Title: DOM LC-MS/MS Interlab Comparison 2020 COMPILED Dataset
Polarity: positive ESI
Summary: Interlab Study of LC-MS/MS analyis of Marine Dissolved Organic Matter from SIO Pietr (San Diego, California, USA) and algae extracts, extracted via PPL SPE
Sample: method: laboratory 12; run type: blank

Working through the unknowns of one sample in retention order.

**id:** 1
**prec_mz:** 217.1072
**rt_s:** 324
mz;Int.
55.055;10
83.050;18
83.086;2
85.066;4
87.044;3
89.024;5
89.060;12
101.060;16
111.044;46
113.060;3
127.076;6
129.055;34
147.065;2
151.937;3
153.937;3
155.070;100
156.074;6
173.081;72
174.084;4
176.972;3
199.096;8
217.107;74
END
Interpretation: [M+H]+ of C10H16O5; a weak lead is Lactone G (AA-DEG), O=C1CCCCC(=O)OCCOCCO1 or something close to it. Estimated probability 0.62.
Annotated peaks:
55.055 C4H7+
83.050 C5H7O+
89.024 C3H5O3+
89.060 C4H9O2+
101.060 C5H9O2+
111.044 C6H7O2+
127.076 C7H11O2+
129.055 C6H9O3+
155.070 C8H11O3+
173.081 C8H13O4+
199.096 C10H15O4+
217.107 C10H17O5+ (precursor)
Ranked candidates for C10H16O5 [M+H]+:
Lactone G (AA-DEG), O=C1CCCCC(=O)OCCOCCO1: 41%
none of these: 59%

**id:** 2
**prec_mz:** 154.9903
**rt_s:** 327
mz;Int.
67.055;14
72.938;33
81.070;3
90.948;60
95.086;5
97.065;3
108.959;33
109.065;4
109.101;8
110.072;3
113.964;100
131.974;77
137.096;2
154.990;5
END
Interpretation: Likely inorganic or metal-containing ion. Estimated probability 0.80.

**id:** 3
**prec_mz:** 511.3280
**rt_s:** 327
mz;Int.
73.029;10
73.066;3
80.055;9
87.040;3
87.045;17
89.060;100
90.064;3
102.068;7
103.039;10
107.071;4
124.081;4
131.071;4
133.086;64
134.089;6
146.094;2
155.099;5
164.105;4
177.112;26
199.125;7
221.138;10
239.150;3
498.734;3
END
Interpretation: Low-mass fragments fit 103.039 C4H7O3+, 89.060 C4H9O2+, 87.045 C4H7O2+, 73.029 C3H5O2+. Tentative formulas, best first: C28H47O8+ 0.38. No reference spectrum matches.

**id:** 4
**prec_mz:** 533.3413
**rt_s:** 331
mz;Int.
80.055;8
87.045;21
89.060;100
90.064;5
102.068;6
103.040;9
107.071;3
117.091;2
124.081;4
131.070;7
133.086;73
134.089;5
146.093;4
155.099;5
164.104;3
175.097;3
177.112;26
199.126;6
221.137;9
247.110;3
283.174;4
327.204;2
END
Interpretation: Low-mass fragments fit 103.040 C4H7O3+, 89.060 C4H9O2+, 87.045 C4H7O2+. No confident formula. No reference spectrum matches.

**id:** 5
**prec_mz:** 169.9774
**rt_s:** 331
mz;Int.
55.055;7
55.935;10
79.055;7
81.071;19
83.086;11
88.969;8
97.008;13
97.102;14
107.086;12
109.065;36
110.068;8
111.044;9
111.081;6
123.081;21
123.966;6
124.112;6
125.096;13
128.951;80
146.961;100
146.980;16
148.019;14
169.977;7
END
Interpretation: Likely inorganic or metal-containing ion. This scan alone may not settle the call. Estimated probability 0.78.

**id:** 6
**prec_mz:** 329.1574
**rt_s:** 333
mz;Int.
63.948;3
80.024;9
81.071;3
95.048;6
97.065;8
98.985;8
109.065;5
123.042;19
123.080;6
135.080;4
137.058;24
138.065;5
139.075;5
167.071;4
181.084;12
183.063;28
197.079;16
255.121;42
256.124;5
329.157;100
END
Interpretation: Likely formula C14H26O7 ([M+Na]+, ion C14H26NaO7+). Estimated probability 0.81.
Annotated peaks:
81.071 C6H9+
95.048 C4H8NaO+
97.065 C6H9O+
109.065 C7H9O+
123.042 C5H8NaO2+
135.080 C7H12NaO+
137.058 C6H10NaO2+
139.075 C8H11O2+
167.071 C9H11O3+
181.084 C8H14NaO3+
183.063 C7H12NaO4+
197.079 C8H14NaO4+
255.121 C11H20NaO5+
329.157 C14H26NaO7+ (precursor)

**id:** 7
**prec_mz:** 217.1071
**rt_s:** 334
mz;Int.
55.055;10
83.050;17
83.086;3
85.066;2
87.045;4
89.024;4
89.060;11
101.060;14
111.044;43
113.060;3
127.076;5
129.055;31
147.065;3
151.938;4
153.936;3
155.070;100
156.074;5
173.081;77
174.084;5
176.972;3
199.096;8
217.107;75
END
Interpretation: [M+H]+ of C10H16O5; a weak lead is Lactone G (AA-DEG), O=C1CCCCC(=O)OCCOCCO1 or something close to it. Estimated probability 0.62.
Annotated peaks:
55.055 C4H7+
83.050 C5H7O+
89.060 C4H9O2+
101.060 C5H9O2+
111.044 C6H7O2+
127.076 C7H11O2+
129.055 C6H9O3+
155.070 C8H11O3+
173.081 C8H13O4+
199.096 C10H15O4+
217.107 C10H17O5+ (precursor)
Ranked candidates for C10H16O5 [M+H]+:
Lactone G (AA-DEG), O=C1CCCCC(=O)OCCOCCO1: 41%
none of these: 59%

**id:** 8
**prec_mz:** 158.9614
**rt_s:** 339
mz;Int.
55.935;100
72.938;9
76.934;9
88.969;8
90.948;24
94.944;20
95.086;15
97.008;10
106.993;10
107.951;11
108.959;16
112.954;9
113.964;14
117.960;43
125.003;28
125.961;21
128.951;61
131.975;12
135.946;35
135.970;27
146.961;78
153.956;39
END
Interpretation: Likely inorganic or metal-containing ion. Estimated probability 0.80.

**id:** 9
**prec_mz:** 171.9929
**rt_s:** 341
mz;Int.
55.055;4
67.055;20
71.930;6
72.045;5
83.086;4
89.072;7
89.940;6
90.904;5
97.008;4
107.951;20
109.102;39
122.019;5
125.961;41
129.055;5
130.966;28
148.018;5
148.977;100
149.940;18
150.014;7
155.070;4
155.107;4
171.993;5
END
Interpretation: Likely inorganic or metal-containing ion. Estimated probability 0.80.

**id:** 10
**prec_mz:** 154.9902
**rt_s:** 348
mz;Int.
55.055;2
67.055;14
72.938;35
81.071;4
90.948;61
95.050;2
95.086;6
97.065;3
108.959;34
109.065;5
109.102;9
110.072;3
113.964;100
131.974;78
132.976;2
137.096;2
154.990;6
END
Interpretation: Likely inorganic or metal-containing ion. Estimated probability 0.80.

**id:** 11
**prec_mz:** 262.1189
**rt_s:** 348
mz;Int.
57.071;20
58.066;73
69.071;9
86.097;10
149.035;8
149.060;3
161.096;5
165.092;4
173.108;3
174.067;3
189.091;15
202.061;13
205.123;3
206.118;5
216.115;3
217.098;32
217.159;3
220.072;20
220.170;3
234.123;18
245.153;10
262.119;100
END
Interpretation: [M+H]+ of C13H15N3O3; probably Imazapyr, CC(C)C1(C)NC(c2ncccc2C(=O)O)=NC1=O or a near isomer. Estimated probability 0.75.
Annotated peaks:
57.071 C4H9+
58.066 C3H8N+
69.071 C5H9+
86.097 C5H12N+
149.035 C7H5N2O2+
149.060 C9H9O2+
161.096 C11H13O+
165.092 C10H13O2+
174.067 C9H8N3O+
189.091 C12H13O2+
202.061 C10H8N3O2+
206.118 C12H16NO2+
216.115 C12H14N3O+
217.098 C12H13N2O2+
220.072 C10H10N3O3+
234.123 C12H16N3O2+
262.119 C13H16N3O3+ (precursor)
Ranked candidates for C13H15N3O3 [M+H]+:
Imazapyr, CC(C)C1(C)NC(c2ncccc2C(=O)O)=NC1=O: 29%
none of these: 71%

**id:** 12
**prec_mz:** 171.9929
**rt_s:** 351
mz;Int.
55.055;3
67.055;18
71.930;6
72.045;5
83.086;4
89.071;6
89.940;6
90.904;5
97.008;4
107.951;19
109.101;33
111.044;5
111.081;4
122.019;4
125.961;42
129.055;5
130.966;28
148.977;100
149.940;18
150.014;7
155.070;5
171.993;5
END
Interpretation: Likely inorganic or metal-containing ion. Estimated probability 0.80.

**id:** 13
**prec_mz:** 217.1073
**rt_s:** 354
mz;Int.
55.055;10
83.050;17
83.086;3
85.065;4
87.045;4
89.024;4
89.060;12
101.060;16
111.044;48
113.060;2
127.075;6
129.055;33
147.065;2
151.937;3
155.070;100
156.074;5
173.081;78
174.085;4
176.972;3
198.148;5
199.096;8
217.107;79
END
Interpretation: [M+H]+ of C10H16O5; a weak lead is Lactone G (AA-DEG), O=C1CCCCC(=O)OCCOCCO1 or something close to it. Estimated probability 0.62.
Annotated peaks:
55.055 C4H7+
83.050 C5H7O+
85.065 C5H9O+
89.024 C3H5O3+
89.060 C4H9O2+
101.060 C5H9O2+
111.044 C6H7O2+
127.075 C7H11O2+
129.055 C6H9O3+
155.070 C8H11O3+
173.081 C8H13O4+
199.096 C10H15O4+
217.107 C10H17O5+ (precursor)
Ranked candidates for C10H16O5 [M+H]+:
Lactone G (AA-DEG), O=C1CCCCC(=O)OCCOCCO1: 41%
none of these: 59%

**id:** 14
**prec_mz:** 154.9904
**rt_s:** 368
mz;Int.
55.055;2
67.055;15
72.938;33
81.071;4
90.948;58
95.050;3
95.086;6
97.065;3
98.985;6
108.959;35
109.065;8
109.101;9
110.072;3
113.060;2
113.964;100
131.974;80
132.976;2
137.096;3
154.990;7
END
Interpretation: Likely inorganic or metal-containing ion. Estimated probability 0.80.

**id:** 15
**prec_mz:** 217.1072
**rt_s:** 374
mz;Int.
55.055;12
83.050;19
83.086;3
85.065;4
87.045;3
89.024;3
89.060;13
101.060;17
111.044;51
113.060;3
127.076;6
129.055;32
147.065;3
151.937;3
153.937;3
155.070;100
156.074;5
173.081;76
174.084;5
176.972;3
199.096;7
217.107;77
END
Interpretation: [M+H]+ of C10H16O5; a weak lead is Lactone G (AA-DEG), O=C1CCCCC(=O)OCCOCCO1 or something close to it. Estimated probability 0.62.
Annotated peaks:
55.055 C4H7+
83.050 C5H7O+
85.065 C5H9O+
89.060 C4H9O2+
101.060 C5H9O2+
111.044 C6H7O2+
127.076 C7H11O2+
129.055 C6H9O3+
155.070 C8H11O3+
173.081 C8H13O4+
199.096 C10H15O4+
217.107 C10H17O5+ (precursor)
Ranked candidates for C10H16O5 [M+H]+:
Lactone G (AA-DEG), O=C1CCCCC(=O)OCCOCCO1: 41%
none of these: 59%

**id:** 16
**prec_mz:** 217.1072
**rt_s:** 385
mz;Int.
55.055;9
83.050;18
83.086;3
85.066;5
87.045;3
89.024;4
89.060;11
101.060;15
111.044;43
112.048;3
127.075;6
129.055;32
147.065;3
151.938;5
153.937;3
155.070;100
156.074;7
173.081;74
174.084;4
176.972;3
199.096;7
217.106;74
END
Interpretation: [M+H]+ of C10H16O5; a weak lead is Lactone G (AA-DEG), O=C1CCCCC(=O)OCCOCCO1 or something close to it. Estimated probability 0.62.
Annotated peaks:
55.055 C4H7+
83.050 C5H7O+
85.066 C5H9O+
89.060 C4H9O2+
101.060 C5H9O2+
111.044 C6H7O2+
127.075 C7H11O2+
129.055 C6H9O3+
155.070 C8H11O3+
173.081 C8H13O4+
199.096 C10H15O4+
217.106 C10H17O5+ (precursor)
Ranked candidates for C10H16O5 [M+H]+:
Lactone G (AA-DEG), O=C1CCCCC(=O)OCCOCCO1: 41%
none of these: 59%

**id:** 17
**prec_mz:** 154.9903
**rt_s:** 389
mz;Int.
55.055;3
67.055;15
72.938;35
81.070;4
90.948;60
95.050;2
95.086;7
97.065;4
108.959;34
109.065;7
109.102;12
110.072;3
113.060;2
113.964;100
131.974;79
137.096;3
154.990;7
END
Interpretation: Likely inorganic or metal-containing ion. Estimated probability 0.80.

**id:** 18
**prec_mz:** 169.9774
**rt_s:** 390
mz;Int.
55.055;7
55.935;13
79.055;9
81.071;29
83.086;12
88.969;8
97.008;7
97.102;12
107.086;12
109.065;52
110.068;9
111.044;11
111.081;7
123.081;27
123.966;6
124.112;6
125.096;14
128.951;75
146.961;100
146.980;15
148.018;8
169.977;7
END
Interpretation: Likely inorganic or metal-containing ion. This scan alone may not settle the call. Estimated probability 0.78.

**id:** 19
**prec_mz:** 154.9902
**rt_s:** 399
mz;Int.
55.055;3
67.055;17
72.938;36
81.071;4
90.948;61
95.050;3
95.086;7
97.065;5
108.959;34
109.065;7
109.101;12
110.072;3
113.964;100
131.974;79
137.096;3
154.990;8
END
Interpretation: Likely inorganic or metal-containing ion. Estimated probability 0.80.

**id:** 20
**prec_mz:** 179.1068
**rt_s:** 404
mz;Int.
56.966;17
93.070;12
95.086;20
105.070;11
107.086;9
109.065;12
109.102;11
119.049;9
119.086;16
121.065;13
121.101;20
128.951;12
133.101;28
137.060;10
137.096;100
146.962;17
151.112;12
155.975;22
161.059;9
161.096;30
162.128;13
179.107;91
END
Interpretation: Likely formula C11H14O2 ([M+H]+, ion C11H15O2+). Likely class: Organooxygen compounds. Estimated probability 0.80.
Annotated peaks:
93.070 C7H9+
95.086 C7H11+
105.070 C8H9+
107.086 C8H11+
109.065 C7H9O+
109.102 C8H13+
119.049 C8H7O+
119.086 C9H11+
121.065 C8H9O+
133.101 C10H13+
137.060 C8H9O2+
151.112 C10H15O+
161.096 C11H13O+
179.107 C11H15O2+ (precursor)
Ranked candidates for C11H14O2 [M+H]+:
3-acetyl-2,4,4-trimethylcyclohexa-2,5-dien-1-one, CC(=O)C1=C(C)C(=O)C=CC1(C)C: 16%
2,6-dimethyl-6-(2-oxopropyl)cyclohexa-2,4-dien-1-one, CC(=O)CC1(C)C=CC=C(C)C1=O: 10%
5-acetyl-4,6,6-trimethylcyclohexa-2,4-dien-1-one, CC(=O)C1=C(C)C=CC(=O)C1(C)C: 7%
none of these: 67%

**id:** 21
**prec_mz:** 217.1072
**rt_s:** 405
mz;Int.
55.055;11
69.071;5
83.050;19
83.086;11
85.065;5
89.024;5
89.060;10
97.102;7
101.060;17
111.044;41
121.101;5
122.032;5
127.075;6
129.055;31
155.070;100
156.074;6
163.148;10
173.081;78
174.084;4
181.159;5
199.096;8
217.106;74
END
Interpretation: [M+H]+ of C10H16O5; a weak lead is Lactone G (AA-DEG), O=C1CCCCC(=O)OCCOCCO1 or something close to it. Estimated probability 0.61.
Annotated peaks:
55.055 C4H7+
69.071 C5H9+
83.050 C5H7O+
83.086 C6H11+
85.065 C5H9O+
89.024 C3H5O3+
89.060 C4H9O2+
97.102 C7H13+
101.060 C5H9O2+
111.044 C6H7O2+
127.075 C7H11O2+
129.055 C6H9O3+
155.070 C8H11O3+
173.081 C8H13O4+
199.096 C10H15O4+
217.106 C10H17O5+ (precursor)
Ranked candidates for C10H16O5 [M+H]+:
Lactone G (AA-DEG), O=C1CCCCC(=O)OCCOCCO1: 41%
none of these: 59%

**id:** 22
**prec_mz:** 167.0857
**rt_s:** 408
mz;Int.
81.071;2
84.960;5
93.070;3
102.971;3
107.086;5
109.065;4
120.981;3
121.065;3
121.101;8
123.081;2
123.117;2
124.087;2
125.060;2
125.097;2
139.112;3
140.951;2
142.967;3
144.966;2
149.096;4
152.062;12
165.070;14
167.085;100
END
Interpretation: Tentative composition C13H11+.
